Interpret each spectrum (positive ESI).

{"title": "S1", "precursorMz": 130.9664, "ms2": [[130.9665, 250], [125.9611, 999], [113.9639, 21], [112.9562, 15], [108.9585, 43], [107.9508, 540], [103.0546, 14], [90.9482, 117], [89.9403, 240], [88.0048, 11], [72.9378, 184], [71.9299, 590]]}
Reads as inorganic or metal-containing ion. Elutes at 0.6 min.

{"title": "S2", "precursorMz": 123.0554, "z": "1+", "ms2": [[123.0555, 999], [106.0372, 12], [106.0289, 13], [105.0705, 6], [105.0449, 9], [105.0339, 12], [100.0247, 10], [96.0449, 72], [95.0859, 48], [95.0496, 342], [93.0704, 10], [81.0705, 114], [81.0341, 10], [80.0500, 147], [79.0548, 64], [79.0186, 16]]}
Ion formula C6H7N2O+; adduct and structure open. Elutes at 0.7 min.

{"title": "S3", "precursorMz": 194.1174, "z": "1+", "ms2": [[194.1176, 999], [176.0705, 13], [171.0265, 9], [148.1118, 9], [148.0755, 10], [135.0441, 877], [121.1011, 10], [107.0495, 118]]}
Tentatively (4-carboxyphenyl)methyl-trimethylazanium, C[N+](C)(C)Cc1ccc(C(=O)O)cc1 or a related isomer (C11H16NO2, [M]+). Elutes at 0.7 min.
Possible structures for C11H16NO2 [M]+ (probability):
  (4-carboxyphenyl)methyl-trimethylazanium, C[N+](C)(C)Cc1ccc(C(=O)O)cc1 0.34
  (3-carboxyphenyl)methyl-trimethylazanium, C[N+](C)(C)Cc1cccc(C(=O)O)c1 0.06
  other 0.60
Annotated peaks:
  m/z 107.0495 C7H7O+ loss of C4H9NO
  m/z 135.0441 C8H7O2+ loss of C3H9N
  m/z 194.1176 precursor

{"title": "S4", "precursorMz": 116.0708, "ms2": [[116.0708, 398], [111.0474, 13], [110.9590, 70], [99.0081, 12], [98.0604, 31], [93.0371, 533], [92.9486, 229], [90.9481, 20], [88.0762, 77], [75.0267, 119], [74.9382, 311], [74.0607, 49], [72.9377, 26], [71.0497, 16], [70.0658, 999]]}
[M+H]+ of C5H9NO2, probably Proline, O=C(O)C1CCCN1. Elutes at 0.7 min.

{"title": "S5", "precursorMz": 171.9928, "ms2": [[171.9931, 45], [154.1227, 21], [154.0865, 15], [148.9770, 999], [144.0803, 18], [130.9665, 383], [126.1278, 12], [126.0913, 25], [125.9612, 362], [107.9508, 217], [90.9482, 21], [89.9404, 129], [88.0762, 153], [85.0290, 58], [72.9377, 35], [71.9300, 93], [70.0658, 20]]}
Reads as inorganic or metal-containing ion. Elutes at 0.6 min.

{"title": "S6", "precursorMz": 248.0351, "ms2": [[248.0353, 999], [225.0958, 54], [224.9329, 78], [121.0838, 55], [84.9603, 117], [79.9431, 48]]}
Reads as inorganic or metal-containing ion. Elutes at 0.8 min.

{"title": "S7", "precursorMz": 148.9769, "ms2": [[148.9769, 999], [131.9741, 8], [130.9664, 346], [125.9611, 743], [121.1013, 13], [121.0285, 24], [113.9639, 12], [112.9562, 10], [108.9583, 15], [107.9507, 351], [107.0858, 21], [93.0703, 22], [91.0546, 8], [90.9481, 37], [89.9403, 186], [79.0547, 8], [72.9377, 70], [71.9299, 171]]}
Reads as inorganic or metal-containing ion. Elutes at 0.6 min.

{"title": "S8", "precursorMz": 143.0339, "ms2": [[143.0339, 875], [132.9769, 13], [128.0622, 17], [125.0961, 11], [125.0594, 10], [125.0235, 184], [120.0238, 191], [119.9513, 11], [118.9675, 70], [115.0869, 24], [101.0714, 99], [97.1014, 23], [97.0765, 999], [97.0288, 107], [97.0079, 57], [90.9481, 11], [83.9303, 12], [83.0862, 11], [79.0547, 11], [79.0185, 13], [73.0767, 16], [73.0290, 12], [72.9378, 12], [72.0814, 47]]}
C6H7O4+; most likely C6H6O4 as [M+H]+. No structure assigned. Elutes at 0.7 min.

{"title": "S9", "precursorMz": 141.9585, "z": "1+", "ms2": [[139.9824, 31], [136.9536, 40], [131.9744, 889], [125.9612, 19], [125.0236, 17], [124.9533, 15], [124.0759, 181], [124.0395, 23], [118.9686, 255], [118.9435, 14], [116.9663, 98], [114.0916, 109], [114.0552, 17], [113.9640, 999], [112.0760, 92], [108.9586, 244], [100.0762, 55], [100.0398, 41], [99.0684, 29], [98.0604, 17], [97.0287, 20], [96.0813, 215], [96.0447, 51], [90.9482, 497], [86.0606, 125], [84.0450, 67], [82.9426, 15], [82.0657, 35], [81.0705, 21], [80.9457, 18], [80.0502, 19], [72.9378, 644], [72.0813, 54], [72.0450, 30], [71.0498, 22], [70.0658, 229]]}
Reads as inorganic or metal-containing ion. Elutes at 0.6 min.

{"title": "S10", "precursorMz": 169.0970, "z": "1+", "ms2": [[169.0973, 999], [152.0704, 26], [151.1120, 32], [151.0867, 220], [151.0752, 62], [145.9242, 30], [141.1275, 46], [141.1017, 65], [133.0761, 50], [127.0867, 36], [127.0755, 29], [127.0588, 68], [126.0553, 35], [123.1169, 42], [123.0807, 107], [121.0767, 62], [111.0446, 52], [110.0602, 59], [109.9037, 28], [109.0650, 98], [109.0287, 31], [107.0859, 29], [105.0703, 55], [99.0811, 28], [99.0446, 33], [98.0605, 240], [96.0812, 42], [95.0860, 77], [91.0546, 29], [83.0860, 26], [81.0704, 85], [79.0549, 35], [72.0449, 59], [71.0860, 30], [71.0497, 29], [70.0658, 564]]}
C8H13N2O2+; most likely C8H12N2O2 as [M+H]+. No structure assigned. Elutes at 0.7 min.
Possible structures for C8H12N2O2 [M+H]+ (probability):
  Cyclo(-Ala-Pro), CC1N=C(O)C2CCCN2C1=O 0.26
  N-prop-2-enoylpyrrolidine-2-carboxamide, C=CC(=O)NC(=O)C1CCCN1 0.05
  other 0.69
Annotated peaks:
  m/z 70.0658 C4H8N+ loss of C4H5NO2
  m/z 71.0497 C4H7O+ loss of C4H6N2O
  m/z 71.0860 C5H11+ loss of C3H2N2O2
  m/z 72.0449 C3H6NO+ loss of C5H7NO
  m/z 79.0549 C6H7+ loss of C2H6N2O2
  m/z 81.0704 C6H9+ loss of C2H4N2O2
  m/z 83.0860 C6H11+ loss of C2H2N2O2
  m/z 91.0546 C7H7+ loss of CH6N2O2
  m/z 95.0860 C7H11+ loss of CH2N2O2
  m/z 96.0812 C6H10N+ loss of C2H3NO2
  m/z 98.0605 C5H8NO+ loss of C3H5NO
  m/z 99.0446 C5H7O2+ loss of C3H6N2
  m/z 99.0811 C6H11O+ loss of C2H2N2O
  m/z 109.0287 C6H5O2+ loss of C2H8N2
  m/z 109.0650 C7H9O+ loss of CH4N2O
  m/z 110.0602 C6H8NO+ loss of C2H5NO
  m/z 111.0446 C6H7O2+ loss of C2H6N2
  m/z 121.0767 C7H9N2+ loss of CH4O2
  m/z 126.0553 C6H8NO2+ loss of C2H5N
  m/z 127.0755 C7H11O2+ loss of CH2N2
  m/z 127.0867 C6H11N2O+ loss of C2H2O
  m/z 133.0761 C8H9N2+ loss of 2 H2O
  m/z 141.1017 C7H13N2O+ loss of CO
  m/z 151.0867 C8H11N2O+ loss of H2O
  m/z 152.0704 C8H10NO2+ loss of NH3
  m/z 169.0973 precursor

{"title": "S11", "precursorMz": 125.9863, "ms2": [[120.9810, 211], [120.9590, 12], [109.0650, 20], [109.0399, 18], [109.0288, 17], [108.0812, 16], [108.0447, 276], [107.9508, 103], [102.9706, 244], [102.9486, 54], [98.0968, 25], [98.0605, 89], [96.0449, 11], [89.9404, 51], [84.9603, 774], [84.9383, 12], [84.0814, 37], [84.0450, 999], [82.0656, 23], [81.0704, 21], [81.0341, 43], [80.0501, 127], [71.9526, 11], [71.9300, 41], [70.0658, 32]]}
Likely calcium adduct ion: CaC3H4NO2+. Elutes at 0.7 min.

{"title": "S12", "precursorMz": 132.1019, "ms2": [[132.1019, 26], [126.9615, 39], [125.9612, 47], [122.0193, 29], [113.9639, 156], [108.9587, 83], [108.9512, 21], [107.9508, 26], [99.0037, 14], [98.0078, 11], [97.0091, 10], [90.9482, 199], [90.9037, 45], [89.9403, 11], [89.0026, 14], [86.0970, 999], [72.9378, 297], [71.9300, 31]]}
Tentatively Leucine, CC(C)CC(N)C(=O)O or a related isomer (C6H13NO2, [M+H]+). Likely class: Carboxylic acids and derivatives. Elutes at 0.6 min.
Possible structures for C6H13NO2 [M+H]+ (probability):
  Leucine, CC(C)CC(N)C(=O)O 0.68
  Isoleucine, CCC(C)C(N)C(=O)O 0.06
  other 0.26
Annotated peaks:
  m/z 86.0970 C5H12N+ loss of CH2O2
  m/z 132.1019 precursor

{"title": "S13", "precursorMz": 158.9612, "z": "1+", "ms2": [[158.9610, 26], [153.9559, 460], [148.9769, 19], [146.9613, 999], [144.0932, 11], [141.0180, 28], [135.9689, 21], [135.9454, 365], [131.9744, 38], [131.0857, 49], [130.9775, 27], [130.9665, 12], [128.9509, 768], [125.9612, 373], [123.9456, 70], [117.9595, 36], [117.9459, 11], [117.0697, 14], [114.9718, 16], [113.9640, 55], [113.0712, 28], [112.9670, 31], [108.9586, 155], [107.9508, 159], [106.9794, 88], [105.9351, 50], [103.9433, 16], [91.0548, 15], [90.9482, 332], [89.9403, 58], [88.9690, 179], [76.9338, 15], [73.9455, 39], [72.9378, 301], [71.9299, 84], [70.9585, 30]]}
Reads as inorganic or metal-containing ion. Elutes at 0.6 min.

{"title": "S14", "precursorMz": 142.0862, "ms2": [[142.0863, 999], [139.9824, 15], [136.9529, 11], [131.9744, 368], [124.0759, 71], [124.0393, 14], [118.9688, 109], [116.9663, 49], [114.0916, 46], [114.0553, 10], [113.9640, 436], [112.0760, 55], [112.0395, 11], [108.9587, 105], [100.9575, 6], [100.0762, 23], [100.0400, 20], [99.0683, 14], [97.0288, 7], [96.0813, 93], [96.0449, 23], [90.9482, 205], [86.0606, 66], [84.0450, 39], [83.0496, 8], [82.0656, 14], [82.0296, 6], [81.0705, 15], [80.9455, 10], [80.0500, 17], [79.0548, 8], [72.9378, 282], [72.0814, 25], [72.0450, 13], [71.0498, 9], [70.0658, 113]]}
Best ion formula, uncertain: C7H12NO2+. Much of the strong signal is not assigned to this ion. Elutes at 0.7 min.

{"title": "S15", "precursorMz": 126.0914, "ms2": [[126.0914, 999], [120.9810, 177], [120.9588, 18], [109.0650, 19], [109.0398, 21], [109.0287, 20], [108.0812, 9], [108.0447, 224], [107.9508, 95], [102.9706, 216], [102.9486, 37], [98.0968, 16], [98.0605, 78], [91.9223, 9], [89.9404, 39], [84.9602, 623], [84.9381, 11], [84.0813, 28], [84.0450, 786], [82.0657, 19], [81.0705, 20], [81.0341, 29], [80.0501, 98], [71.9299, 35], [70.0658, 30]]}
Ion formula C7H12NO+; adduct and structure open. A better scan would help confirm this. Elutes at 0.7 min.

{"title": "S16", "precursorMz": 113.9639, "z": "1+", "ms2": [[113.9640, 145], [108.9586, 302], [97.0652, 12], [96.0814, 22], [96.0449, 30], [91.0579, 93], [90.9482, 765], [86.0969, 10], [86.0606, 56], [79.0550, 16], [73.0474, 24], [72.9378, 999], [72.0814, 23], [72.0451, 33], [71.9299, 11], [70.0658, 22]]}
Likely iron adduct ion: FeC2H4NO+. Elutes at 0.7 min.

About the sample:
Species named by the depositors: Streptomyces
Acquired on: Q Exactive
Medium: MYM
Genotype: wild type
Extract: methanol
Project: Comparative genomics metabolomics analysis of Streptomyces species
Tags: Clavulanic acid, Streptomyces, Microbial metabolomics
